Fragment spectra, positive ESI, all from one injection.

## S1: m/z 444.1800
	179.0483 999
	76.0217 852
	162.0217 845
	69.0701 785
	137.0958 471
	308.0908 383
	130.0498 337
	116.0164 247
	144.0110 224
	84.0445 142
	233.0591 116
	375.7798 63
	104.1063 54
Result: C19H30N3O7S+; most likely C19H29N3O7S as [M+H]+. No structure assigned. Elutes at 2.5 min.
Peak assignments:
- m/z 69.0701 C5H9+
- m/z 76.0217 C2H6NS+
- m/z 84.0445 C4H6NO+
- m/z 104.1063 C5H14NO+
- m/z 116.0164 C4H6NOS+
- m/z 130.0498 C5H8NO3+
- m/z 137.0958 C9H13O+
- m/z 144.0110 C5H6NO2S+
- m/z 162.0217 C5H8NO3S+
- m/z 308.0908 C10H18N3O6S+
Ranked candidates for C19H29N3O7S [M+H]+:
- CCCCC=CC=CC(=O)NC(CCC(=O)NC(CS)C(=O)NCC(=O)O)C(=O)O (in silico): 0.20
- other: 0.80

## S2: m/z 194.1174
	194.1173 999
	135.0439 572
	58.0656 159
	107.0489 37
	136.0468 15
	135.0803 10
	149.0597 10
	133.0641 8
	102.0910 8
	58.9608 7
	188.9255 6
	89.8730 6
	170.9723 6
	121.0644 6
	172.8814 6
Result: [M]+ of C11H16NO2; best candidate, uncertain: (4-carboxyphenyl)methyl-trimethylazanium, C[N+](C)(C)Cc1ccc(C(=O)O)cc1. Elutes at 2.6 min.
Peak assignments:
- m/z 58.0656 C3H8N+
- m/z 107.0489 C7H7O+ (C4H9NO lost)
- m/z 135.0439 C8H7O2+ (C3H9N lost)
- m/z 194.1173 precursor
Ranked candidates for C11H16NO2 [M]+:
- (4-carboxyphenyl)methyl-trimethylazanium, C[N+](C)(C)Cc1ccc(C(=O)O)cc1: 0.58
- (3-carboxyphenyl)methyl-trimethylazanium, C[N+](C)(C)Cc1cccc(C(=O)O)c1: 0.06
- other: 0.36

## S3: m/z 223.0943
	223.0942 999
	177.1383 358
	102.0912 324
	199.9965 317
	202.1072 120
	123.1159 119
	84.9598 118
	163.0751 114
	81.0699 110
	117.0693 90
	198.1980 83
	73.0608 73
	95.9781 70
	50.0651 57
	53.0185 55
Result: Fragments with one fitting formula: 117.0693 C9H9+, 102.0912 C5H12NO+, 81.0699 C6H9+. Formula: undetermined. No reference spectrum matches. Elutes at 2.6 min.

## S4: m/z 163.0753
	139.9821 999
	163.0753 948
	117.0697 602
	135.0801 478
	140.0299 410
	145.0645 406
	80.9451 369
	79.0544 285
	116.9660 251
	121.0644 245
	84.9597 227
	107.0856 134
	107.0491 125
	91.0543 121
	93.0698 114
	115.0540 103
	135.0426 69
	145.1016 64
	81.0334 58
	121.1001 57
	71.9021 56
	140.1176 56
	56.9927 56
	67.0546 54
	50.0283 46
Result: The ion is C10H11O2+. Possibly formed in the source. Elutes at 2.6 min.
Peak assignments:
- m/z 67.0546 C5H7+ (C5H4O2 lost)
- m/z 79.0544 C6H7+ (C4H4O2 lost)
- m/z 81.0334 C5H5O+ (C5H6O lost)
- m/z 91.0543 C7H7+ (C3H4O2 lost)
- m/z 93.0698 C7H9+ (C3H2O2 lost)
- m/z 107.0491 C7H7O+ (C3H4O lost)
- m/z 107.0856 C8H11+ (C2O2 lost)
- m/z 115.0540 C9H7+ (CH4O2 lost)
- m/z 117.0697 C9H9+ (CH2O2 lost)
- m/z 121.0644 C8H9O+ (C2H2O lost)
- m/z 135.0801 C9H11O+ (CO lost)
- m/z 145.0645 C10H9O+ (H2O lost)
- m/z 163.0753 precursor

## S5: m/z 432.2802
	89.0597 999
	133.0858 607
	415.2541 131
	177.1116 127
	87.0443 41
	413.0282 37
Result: Likely Nonaethylene glycol, OCCOCCOCCOCCOCCOCCOCCOCCOCCO (C18H38O10, [M+NH4]+). Likely class: Organooxygen compounds. Elutes at 2.6 min.
Peak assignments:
- m/z 87.0443 C4H7O2+
- m/z 89.0597 C4H9O2+ (*CCOCCO)
- m/z 133.0858 C6H13O3+ (*CCOCCOCCO)
- m/z 177.1116 C8H17O4+ (*CCOCCOCCOCCO)
- m/z 415.2541 C18H39O10+ (NH3 lost)
Ranked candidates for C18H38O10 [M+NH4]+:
- Nonaethylene glycol, OCCOCCOCCOCCOCCOCCOCCOCCOCCO: 0.88
- other: 0.12

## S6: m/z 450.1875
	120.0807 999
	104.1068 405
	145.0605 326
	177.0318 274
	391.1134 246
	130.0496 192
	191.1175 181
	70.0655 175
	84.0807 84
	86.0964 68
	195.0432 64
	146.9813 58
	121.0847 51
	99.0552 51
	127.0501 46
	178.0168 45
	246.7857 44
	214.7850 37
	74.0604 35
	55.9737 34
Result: Tentatively the lipid LPC 9:1;O2 (C17H34NO9P, [M+Na]+). This ion alone may not settle the call. Elutes at 2.6 min.
Peak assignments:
- m/z 70.0655 C4H8N+
- m/z 84.0807 C5H10N+
- m/z 86.0964 C5H12N+
- m/z 104.1068 C5H14NO+
- m/z 120.0807 C8H10N+
- m/z 130.0496 C5H8NO3+
- m/z 146.9813 C2H5NaO4P+
- m/z 195.0432 C13H7O2+
- m/z 391.1134 C14H25NaO9P+ (C3H9N lost)

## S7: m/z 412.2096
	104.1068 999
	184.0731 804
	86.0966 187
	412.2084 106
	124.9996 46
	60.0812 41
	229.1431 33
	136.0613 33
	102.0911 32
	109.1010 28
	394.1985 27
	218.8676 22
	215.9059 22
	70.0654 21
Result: Tentatively the lipid LPC 9:1;O (C17H34NO8P, [M+H]+). Elutes at 2.7 min.
Peak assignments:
- m/z 60.0812 C3H10N+
- m/z 86.0966 C5H12N+
- m/z 104.1068 C5H14NO+
- m/z 124.9996 C2H6O4P+
- m/z 184.0731 C5H15NO4P+
- m/z 412.2084 precursor

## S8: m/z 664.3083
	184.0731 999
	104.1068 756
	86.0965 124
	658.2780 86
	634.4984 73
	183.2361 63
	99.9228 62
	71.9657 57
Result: Fragments with one fitting formula: 104.1068 C5H14NO+, 86.0965 C5H12N+. Tentative formulas, best first: C35H47NNaO10+ 0.14. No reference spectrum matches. Elutes at 2.7 min.

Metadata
Sample origin: Mus musculus
Acquired on: Q Exactive
Preparation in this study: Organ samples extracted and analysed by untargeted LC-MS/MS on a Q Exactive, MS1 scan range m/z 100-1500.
Run details: sex: female; material: heart
Project: ABX 3D Mouse Plates 22-28
Keywords: 3DMouse
Repository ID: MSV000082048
